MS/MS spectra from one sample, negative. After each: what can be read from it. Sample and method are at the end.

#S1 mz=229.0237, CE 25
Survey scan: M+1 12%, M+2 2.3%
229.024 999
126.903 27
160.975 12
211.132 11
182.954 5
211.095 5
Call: Reads as inorganic or metal-containing ion. A better scan would help confirm this. (p = 0.78). RT = 1031 s

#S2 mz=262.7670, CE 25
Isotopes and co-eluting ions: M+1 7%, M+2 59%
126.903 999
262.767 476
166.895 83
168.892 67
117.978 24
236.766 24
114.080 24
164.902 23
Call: Reads as inorganic or metal-containing ion. (p = 0.80). RT = 1030 s

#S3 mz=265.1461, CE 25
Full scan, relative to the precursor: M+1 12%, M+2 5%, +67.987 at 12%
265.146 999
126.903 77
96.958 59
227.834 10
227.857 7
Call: Best ion formula, uncertain: C12H25O4S-. RT = 1034 s

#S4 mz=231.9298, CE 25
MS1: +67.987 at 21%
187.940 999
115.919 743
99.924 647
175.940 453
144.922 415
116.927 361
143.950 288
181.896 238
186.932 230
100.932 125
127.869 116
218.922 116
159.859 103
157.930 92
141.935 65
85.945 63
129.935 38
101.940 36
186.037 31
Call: Reads as inorganic or metal-containing ion. (p = 0.80). RT = 1035 s

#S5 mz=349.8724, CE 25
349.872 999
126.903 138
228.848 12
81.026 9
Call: Reads as inorganic or metal-containing ion. A better scan would help confirm this. (p = 0.78). RT = 1037 s

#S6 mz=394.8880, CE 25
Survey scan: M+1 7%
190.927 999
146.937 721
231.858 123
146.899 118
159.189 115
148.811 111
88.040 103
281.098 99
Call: Reads as inorganic or metal-containing ion. (p = 0.80). RT = 1034 s

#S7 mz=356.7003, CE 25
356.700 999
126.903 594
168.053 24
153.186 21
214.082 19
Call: Reads as inorganic or metal-containing ion. (p = 0.65). RT = 1030 s

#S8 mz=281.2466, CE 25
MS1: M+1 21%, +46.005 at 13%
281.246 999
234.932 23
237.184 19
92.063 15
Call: Best ion formula, uncertain: C18H33O2-. (p = 0.54). RT = 1034 s.
Annotated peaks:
92.063 = C7H8-•
237.184 = C15H25O2-
281.246 = C18H33O2- (precursor)

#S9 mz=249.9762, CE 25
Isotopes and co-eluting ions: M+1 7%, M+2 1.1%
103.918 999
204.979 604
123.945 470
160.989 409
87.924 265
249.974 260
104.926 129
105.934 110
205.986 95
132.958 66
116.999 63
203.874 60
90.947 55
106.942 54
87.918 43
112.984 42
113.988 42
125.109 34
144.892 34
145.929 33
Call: Reads as inorganic or metal-containing ion. (p = 0.80). RT = 1036 s

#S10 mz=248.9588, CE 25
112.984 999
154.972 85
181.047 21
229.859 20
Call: Reads as inorganic or metal-containing ion. (p = 0.65) The spectrum may be mixed. RT = 1034 s

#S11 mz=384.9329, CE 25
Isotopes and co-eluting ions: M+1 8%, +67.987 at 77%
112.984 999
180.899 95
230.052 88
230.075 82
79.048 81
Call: Reads as inorganic or metal-containing ion. (p = 0.65). RT = 1035 s

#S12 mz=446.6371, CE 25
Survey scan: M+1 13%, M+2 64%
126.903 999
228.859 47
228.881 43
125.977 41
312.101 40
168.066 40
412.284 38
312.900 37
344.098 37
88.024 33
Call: Reads as inorganic or metal-containing ion. (p = 0.65). RT = 1034 s

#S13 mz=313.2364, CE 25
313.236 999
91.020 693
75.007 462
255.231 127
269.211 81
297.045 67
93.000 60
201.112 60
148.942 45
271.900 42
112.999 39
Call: Best ion formula, uncertain: C18H33O4-. The spectrum may be mixed. RT = 1032 s

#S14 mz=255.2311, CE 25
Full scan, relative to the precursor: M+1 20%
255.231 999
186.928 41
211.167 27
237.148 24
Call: Best ion formula, uncertain: C16H31O2-. A better scan would help confirm this. RT = 1036 s

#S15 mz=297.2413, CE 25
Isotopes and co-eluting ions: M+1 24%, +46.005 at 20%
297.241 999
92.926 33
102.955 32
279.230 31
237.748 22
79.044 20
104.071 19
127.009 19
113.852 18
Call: Composition C18H33O3-; not identified further. A better scan would help confirm this. RT = 1035 s

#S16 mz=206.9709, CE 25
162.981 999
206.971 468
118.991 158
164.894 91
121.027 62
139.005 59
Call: Reads as inorganic or metal-containing ion. A better scan would help confirm this. (p = 0.78). RT = 1030 s

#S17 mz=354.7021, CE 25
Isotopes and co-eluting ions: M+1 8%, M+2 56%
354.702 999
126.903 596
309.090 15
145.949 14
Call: Reads as inorganic or metal-containing ion. A better scan would help confirm this. (p = 0.78). RT = 1034 s

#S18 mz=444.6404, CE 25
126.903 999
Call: Reads as inorganic or metal-containing ion. A better scan would help confirm this. (p = 0.78). RT = 1033 s

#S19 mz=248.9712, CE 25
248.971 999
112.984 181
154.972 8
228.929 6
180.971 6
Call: Reads as inorganic or metal-containing ion. A better scan would help confirm this. (p = 0.78). RT = 1037 s

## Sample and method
Acquired on: Thermo Q Exactive Plus Orbitrap
Study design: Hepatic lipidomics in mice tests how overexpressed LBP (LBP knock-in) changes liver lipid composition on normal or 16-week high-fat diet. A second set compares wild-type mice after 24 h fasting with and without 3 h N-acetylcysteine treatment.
Method: negative mode, reversed phase C18
Run type: pooled QC
Sample: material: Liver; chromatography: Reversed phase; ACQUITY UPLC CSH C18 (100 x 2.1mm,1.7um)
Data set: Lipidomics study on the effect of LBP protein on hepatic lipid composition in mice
